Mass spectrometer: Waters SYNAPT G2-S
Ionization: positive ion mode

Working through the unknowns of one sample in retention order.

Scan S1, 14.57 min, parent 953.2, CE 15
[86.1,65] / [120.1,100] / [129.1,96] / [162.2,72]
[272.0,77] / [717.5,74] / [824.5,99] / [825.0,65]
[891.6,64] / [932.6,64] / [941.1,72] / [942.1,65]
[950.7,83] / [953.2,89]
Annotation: Likely multiply charged ion. This ion alone may not settle the call. The spectrum may be mixed.

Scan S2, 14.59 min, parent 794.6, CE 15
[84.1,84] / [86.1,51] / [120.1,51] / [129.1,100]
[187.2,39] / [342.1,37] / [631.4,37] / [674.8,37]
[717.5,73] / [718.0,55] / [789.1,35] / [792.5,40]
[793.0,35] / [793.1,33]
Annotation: Likely multiply charged ion. This ion alone may not settle the call. The spectrum may be mixed.

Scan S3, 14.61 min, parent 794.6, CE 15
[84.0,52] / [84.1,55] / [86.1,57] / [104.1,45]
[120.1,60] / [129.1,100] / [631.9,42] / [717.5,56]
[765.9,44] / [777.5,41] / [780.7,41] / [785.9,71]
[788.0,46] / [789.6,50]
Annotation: Likely multiply charged ion. This ion alone may not settle the call. The spectrum may be mixed.

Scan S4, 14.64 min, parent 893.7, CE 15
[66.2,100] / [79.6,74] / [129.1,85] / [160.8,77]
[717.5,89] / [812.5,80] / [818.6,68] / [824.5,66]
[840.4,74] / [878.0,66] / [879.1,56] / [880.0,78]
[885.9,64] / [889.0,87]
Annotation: Likely multiply charged ion. This ion alone may not settle the call. The spectrum may be mixed.
